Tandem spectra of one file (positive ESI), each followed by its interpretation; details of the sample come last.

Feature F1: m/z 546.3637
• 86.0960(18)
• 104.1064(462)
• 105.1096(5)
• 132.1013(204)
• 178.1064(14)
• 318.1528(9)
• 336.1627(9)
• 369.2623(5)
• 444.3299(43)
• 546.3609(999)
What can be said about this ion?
Formula candidates: C28H52NO9+ (91% of fragment height). Under C28H52NO9+: main product ions: 444.3299 C24H46NO6+, 132.1013 C6H14NO2+, 104.1064 C5H14NO+. tR 8.9 min.

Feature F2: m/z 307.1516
• 95.0854(26) = C7H11+
• 163.0749(37) = C10H11O2+
• 175.1109(27) = C12H15O+
• 185.1349(31)
• 261.1450(34) = C14H22NaO3+ (loss of CH2O2)
• 261.1839(29)
• 275.1638(27)
• 289.1799(130)
• 289.2161(43)
• 307.1499(999) = C15H24NaO5+ precursor
What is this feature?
Best ion formula, uncertain: C15H24NaO5+. The call may need more than this one scan. Confidence 0.71. tR 8.9 min.

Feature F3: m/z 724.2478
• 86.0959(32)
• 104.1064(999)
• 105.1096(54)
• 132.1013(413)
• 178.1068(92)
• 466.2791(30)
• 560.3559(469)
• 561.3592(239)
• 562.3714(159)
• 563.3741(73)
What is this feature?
Low-mass fragments fit 132.1013 C6H14NO2+, 104.1064 C5H14NO+. tR 9.0 min.

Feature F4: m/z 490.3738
• 86.0959(13)
• 104.1065(439) = C5H14NO+
• 105.1096(20)
• 132.1014(149) = C6H14NO2+
• 133.1049(7)
• 178.1069(51) = C7H16NO4+
• 252.1431(9)
• 490.3723(999) = C26H52NO7+ precursor
What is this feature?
Likely LDGCC 16:0, CCCCCCCCCCCCCCCC(=O)OCC(O)COC(OCC[N+](C)(C)C)C(=O)[O-] or a close isomer (C26H51NO7, [M+H]+). Confidence 0.83. tR 9.1 min.
Chance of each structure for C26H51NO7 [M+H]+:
  0.83 LDGCC 16:0, CCCCCCCCCCCCCCCC(=O)OCC(O)COC(OCC[N+](C)(C)C)C(=O)[O-]
  0.17 something else

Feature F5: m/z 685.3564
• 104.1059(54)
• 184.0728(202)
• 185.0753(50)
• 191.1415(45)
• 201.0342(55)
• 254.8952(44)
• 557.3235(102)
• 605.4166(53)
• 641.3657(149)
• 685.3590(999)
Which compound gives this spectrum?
Precursor loses CO2 to 641.3657. tR 9.2 min.

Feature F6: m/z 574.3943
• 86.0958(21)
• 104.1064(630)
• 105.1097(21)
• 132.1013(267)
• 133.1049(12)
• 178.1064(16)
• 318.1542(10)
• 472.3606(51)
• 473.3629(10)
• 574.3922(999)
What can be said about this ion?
Formula candidates: C30H56NO9+ (74% of fragment height). Under C30H56NO9+: fragments: 472.3606 C26H50NO6+, 132.1013 C6H14NO2+, 104.1064 C5H14NO+. tR 9.4 min.

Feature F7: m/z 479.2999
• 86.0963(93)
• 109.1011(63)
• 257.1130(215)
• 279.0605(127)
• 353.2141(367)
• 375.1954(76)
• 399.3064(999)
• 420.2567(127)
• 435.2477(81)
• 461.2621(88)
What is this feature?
Composition C27H43O7+; not identified further. A better scan would help confirm this. tR 9.4 min.

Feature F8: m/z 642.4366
• 60.0809(11)
• 86.0960(32)
• 104.1064(999) = C5H14NO+
• 132.1013(316) = C6H14NO2+
• 178.1065(90) = C7H16NO4+
• 184.0720(27)
• 252.1438(11)
• 408.3074(12)
• 469.2753(12)
• 642.4353(394) = C38H60NO7+ precursor
Annotation?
Best ion formula, uncertain: C38H60NO7+. Confidence 0.70. tR 9.5 min.
Chance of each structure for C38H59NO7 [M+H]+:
  0.14 CCC=CCC=CCC=CCC=CCC=CCC=CCC=CCC=CCCC(=O)OCC(O)COC(OCC[N+](C)(C)C)C(=O)[O-] (in silico)
  0.86 something else

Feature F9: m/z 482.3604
• 75.0436(11)
• 86.0958(48) = C5H12N+
• 104.1063(999) = C5H14NO+
• 124.9992(34)
• 184.0724(223) = C5H15NO4P+
• 482.3587(209) = C24H53NO6P+ precursor
Identity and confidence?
Likely the lipid LPC O-16:0 (C24H52NO6P, [M+H]+). Confidence 0.84. tR 9.5 min.

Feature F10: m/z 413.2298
• 57.0701(76) = C4H9+
• 71.0851(114) = C5H11+
• 85.1006(90) = C6H13+
• 89.0592(406)
• 124.9992(204)
• 133.0854(606)
• 156.9889(136)
• 169.0255(137) = C9H6NaO2+
• 231.0620(999) = C11H12NaO4+
• 413.2263(177) = C23H34NaO5+ precursor
What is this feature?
Best ion formula, uncertain: C23H34NaO5+. A better scan would help confirm this. Confidence 0.78. tR 9.5 min.

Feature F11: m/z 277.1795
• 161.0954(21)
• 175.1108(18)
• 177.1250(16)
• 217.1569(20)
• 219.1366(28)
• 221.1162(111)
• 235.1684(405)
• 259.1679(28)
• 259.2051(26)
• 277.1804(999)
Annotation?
Formula candidates: C17H25O3+ (55% of fragment height). Under C17H25O3+: main product ions: 259.1679 C17H23O2+, 235.1684 C15H23O2+, 221.1162 C13H17O3+, 219.1366 C14H19O2+, 217.1569 C15H21O+, 175.1108 C12H15O+, 161.0954 C11H13O+. Precursor loses C2H2O to 235.1684, C4H8 to 221.1162. tR 9.6 min.

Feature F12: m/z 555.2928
• 83.0853(48) = C6H11+
• 85.1007(60) = C6H13+
• 95.0850(101) = C7H11+
• 98.9836(77) = H4O4P+
• 109.1007(78) = C8H13+
• 155.0099(999) = C3H8O5P+
• 184.0731(64)
• 239.2361(80) = C16H31O+
• 313.2725(606) = C19H37O3+
• 317.0614(46) = C9H18O10P+
Best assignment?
Likely the lipid LPI 16:0 (C25H49O12P, [M+H-H2O]+). Confidence 0.82. tR 9.6 min.

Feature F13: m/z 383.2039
• 207.0620(6)
• 253.0668(6) = C10H14NaO6+
• 267.1193(72) = C12H20NaO5+
• 268.1228(9)
• 281.1349(39) = C13H22NaO5+
• 327.1402(142) = C14H24NaO7+ (loss of C4H8)
• 328.1435(21)
• 383.2025(999) = C18H32NaO7+ precursor
What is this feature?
[M+Na]+ of C18H32O7, probably Tributyl citrate, CCCCOC(=O)CC(O)(CC(=O)OCCCC)C(=O)OCCCC. Likely class: Carboxylic acids and derivatives. Confidence 0.86. tR 9.7 min.
Chance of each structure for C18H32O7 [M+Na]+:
  0.86 Tributyl citrate, CCCCOC(=O)CC(O)(CC(=O)OCCCC)C(=O)OCCCC
  0.06 tris(2-methylpropyl) 2-hydroxypropane-1,2,3-tricarboxylate, CC(C)COC(=O)CC(O)(CC(=O)OCC(C)C)C(=O)OCC(C)C
  0.08 something else

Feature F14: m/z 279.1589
• 57.0696(29)
• 81.0696(28)
• 95.0849(47) = C7H11+
• 109.1007(35)
• 121.1008(28)
• 123.0799(39)
• 135.1163(28)
• 149.0228(999) = C8H5O3+
• 167.0333(36)
• 261.2207(74)
Annotation?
Ion C16H23O4+, likely [M+H]+ of C16H22O4; structure open. Confidence 1.00. tR 9.7 min.
Chance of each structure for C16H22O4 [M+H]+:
  0.30 Dibutyl phthalate, CCCCOC(=O)c1ccccc1C(=O)OCCCC
  0.12 Diisobutyl phthalate, CC(C)COC(=O)c1ccccc1C(=O)OCC(C)C
  0.04 Di-tert-butyl phthalate, CC(C)(C)OC(=O)c1ccccc1C(=O)OC(C)(C)C
  0.04 di-sec-butyl phthalate, CCC(C)OC(=O)c1ccccc1C(=O)OC(C)CC
  0.50 something else

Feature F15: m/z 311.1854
• 83.0849(28)
• 85.1006(31)
• 95.0849(36)
• 97.1006(39)
• 121.1006(30)
• 135.1160(28)
• 209.1164(544) = C12H17O3+
• 237.1112(999) = C13H17O4+ (loss of C4H10O)
• 255.1210(166) = C13H19O5+ (loss of C4H8)
• 293.2458(29)
What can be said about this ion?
Ion C17H27O5+, likely [M+H]+ of C17H26O5; structure open. Confidence 0.80. tR 10.0 min.

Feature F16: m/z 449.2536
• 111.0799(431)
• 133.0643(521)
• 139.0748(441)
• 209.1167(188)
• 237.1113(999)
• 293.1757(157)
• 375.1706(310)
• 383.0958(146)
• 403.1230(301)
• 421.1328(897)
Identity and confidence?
Low-mass fragments fit 139.0748 C8H11O2+, 111.0799 C7H11O+. tR 10.0 min.

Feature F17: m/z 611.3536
• 115.0865(28)
• 323.0866(28)
• 367.1117(53) = C12H25NaO9P+
• 411.1376(420) = C14H29NaO10P+
• 469.3498(68)
• 483.3110(49)
• 513.3744(23)
• 531.3845(835) = C27H56NaO8+ (loss of HPO3)
• 593.3368(52)
• 611.3505(999) = C27H57NaO11P+ precursor
Annotation?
Best ion formula, uncertain: C27H57NaO11P+. Confidence 0.60. tR 10.0 min.
Chance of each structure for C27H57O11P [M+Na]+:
  0.14 CCCCCCCCCCCCCOCCOCCOCCOCCOCCOCCOCCOP(=O)(O)O (in silico)
  0.86 something else

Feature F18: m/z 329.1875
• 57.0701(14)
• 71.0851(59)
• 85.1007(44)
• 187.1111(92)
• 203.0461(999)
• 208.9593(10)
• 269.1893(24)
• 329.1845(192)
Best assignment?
Formula candidates: C17H30O4P+ (74% of fragment height); C22H26NaO+ (95% of fragment height). Low-mass fragments fit 71.0851 C5H11+. tR 10.0 min.

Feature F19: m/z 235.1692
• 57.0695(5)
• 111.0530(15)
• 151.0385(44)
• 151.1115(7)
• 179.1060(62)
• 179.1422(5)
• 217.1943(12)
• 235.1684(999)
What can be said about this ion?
Composition C15H23O2+; not identified further. tR 10.1 min.

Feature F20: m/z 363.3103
• 57.0694(95) = C4H9+
• 71.0850(164) = C5H11+
• 85.1006(179) = C6H13+
• 89.0591(999)
• 107.0697(121) = C4H11O3+
• 133.0853(533)
• 151.0958(113) = C6H15O4+
• 177.1115(72)
• 195.1219(192) = C8H19O5+
• 345.2418(57)
Which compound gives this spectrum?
[M+H]+ of C20H42O5; a weak lead is 3,6,9,12-Tetraoxatetracosan-1-ol, CCCCCCCCCCCCOCCOCCOCCOCCO or something close to it. Confidence 0.56. tR 10.2 min.
Chance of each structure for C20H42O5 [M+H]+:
  0.56 3,6,9,12-Tetraoxatetracosan-1-ol, CCCCCCCCCCCCOCCOCCOCCOCCO
  0.44 something else

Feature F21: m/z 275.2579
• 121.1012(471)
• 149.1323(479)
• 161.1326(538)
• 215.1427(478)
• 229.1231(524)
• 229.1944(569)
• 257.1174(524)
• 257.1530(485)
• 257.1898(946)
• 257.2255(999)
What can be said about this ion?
Composition C16H35O3+; not identified further. A better scan would help confirm this. tR 10.2 min.

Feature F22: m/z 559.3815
• 71.9130(33)
• 95.0847(37) = C7H11+
• 105.0681(50)
• 131.0484(60) = C9H7O+
• 209.1160(111) = C12H17O3+
• 235.9356(35)
• 237.1112(295) = C13H17O4+
• 256.9414(37)
• 293.1738(71) = C17H25O4+
• 559.3805(999) = C28H56NaO9+ precursor
Annotation?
Ion C28H56NaO9+, likely [M+Na]+ of C28H56O9; structure open. A better scan would help confirm this. Confidence 0.90. tR 10.4 min.
Chance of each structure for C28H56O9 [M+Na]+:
  0.33 CCCCCCCCCCCCCCOCCOCCOCCOCCOCCOCCOCC(=O)O
  0.04 CCCCCCCCCCCCC(C)OCCOCCOCCOCCOCCOCCOCC(=O)O
  0.63 something else

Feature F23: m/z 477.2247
• 69.0695(35)
• 91.0538(23)
• 111.1164(197) = C8H15+
• 171.0048(46)
• 199.1687(18)
• 279.0620(905) = C15H12NaO4+
• 280.0653(147)
• 389.1714(167) = C23H26NaO4+ (loss of C4H8O2)
• 390.1749(46)
• 477.2234(999) = C27H34NaO6+ precursor
Annotation?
[M+Na]+ of C27H34O6; a weak lead is CC(C)C(=O)OCC(C)(C)C(OC(=O)c1ccccc1C(=O)OCc1ccccc1)C(C)C or something close to it. Likely class: Benzene and substituted derivatives. Confidence 0.56. tR 10.4 min.
Chance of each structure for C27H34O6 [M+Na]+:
  0.56 CC(C)C(=O)OCC(C)(C)C(OC(=O)c1ccccc1C(=O)OCc1ccccc1)C(C)C
  0.08 CCCC(=O)OCC(C)(C)C(OC(=O)c1ccccc1C(=O)OCc1ccccc1)C(C)C
  0.03 CC(C)C(=O)OC(C(C)C)C(C)(C)COC(=O)c1ccccc1C(=O)OCc1ccccc1 (in silico)
  0.33 something else

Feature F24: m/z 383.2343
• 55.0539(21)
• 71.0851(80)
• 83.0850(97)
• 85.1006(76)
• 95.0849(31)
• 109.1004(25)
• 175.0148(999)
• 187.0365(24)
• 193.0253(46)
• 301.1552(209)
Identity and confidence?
Formula candidates: C21H36O4P+ (76% of fragment height). Low-mass fragments fit 85.1006 C6H13+, 83.0850 C6H11+, 71.0851 C5H11+. tR 10.4 min.

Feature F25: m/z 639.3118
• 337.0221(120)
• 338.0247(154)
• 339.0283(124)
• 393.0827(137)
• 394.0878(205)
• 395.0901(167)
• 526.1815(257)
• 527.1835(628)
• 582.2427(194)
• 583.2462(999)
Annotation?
Best ion formula, uncertain: C33H51O8P2+. The selected precursor is its M+2 isotope peak. tR 10.5 min.

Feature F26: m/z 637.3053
• 83.0488(22)
• 147.1161(72) = C11H15+
• 184.0726(47)
• 239.0459(63) = C11H12O4P+
• 295.1060(34)
• 337.0220(285) = C11H15O8P2+
• 393.0843(463) = C15H23O8P2+
• 469.1157(121) = C21H27O8P2+
• 525.1773(745) = C25H35O8P2+
• 581.2397(999) = C29H43O8P2+ (loss of C4H8)
What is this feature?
[M+H]+ of C33H50O8P2; best candidate, uncertain: CC(C)(C)c1ccc(OP2(=O)OCC3(CO2)COP(=O)(Oc2ccc(C(C)(C)C)cc2C(C)(C)C)OC3)c(C(C)(C)C)c1. Confidence 0.65. tR 10.5 min.
Chance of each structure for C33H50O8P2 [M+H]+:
  0.65 CC(C)(C)c1ccc(OP2(=O)OCC3(CO2)COP(=O)(Oc2ccc(C(C)(C)C)cc2C(C)(C)C)OC3)c(C(C)(C)C)c1
  0.35 something else

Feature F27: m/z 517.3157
• 181.0488(24)
• 207.1372(62) = C13H19O2+
• 209.1166(427) = C12H17O3+
• 219.1003(26)
• 237.1114(999) = C13H17O4+
• 255.1205(24)
• 265.1779(20)
• 292.1608(19)
• 293.1725(57)
• 461.2529(42) = C26H37O7+ (loss of C4H8)
Identity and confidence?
Ion C30H45O7+, likely [M+H]+ of C30H44O7; structure open. Confidence 0.72. tR 10.5 min.

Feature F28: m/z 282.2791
• 83.0851(159) = C6H11+
• 97.1007(219) = C7H13+
• 111.1163(154) = C8H15+
• 114.0908(160) = C6H12NO+
• 128.1065(136) = C7H14NO+
• 135.1163(151) = C10H15+
• 149.1320(144) = C11H17+
• 247.2414(420) = C18H31+ (loss of H2O + NH3)
• 265.2519(348) = C18H33O+ (loss of NH3)
• 282.2783(999) = C18H36NO+ precursor
Best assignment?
A weak lead: FA 18:1 amide, C18H35NO, [M+H]+. Confidence 0.52. tR 10.5 min.

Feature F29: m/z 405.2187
• 71.0852(73) = C5H11+
• 265.0620(819) = C13H14O4P+
• 266.0653(81)
• 335.1400(999) = C18H24O4P+ (loss of C5H10)
• 336.1434(152)
• 405.2181(357) = C23H34O4P+ precursor
What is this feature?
Ion C23H34O4P+, likely [M+H]+ of C23H33O4P; structure open. Confidence 0.87. tR 10.6 min.
Chance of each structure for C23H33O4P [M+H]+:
  0.17 CCC(C)(C)c1ccc(OP(=O)(OC)Oc2ccc(C(C)(C)CC)cc2)cc1 (in silico)
  0.83 something else

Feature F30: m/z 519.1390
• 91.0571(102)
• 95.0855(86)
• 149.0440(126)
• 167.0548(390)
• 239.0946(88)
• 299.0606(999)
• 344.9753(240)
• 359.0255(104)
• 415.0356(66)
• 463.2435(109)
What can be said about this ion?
Reads as siloxane background ion. Confidence 0.95. tR 10.7 min.

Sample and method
Source given for the study: environmental samples
Mass spectrometer: LTQ Orbitrap Elite
Material: seawater or river water
Method: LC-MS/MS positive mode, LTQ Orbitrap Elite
Latitude and longitude as deposited: 32.87 N, 117.26 W
Setting: pier ocean water
Extract: PPL solid-phase extraction
Data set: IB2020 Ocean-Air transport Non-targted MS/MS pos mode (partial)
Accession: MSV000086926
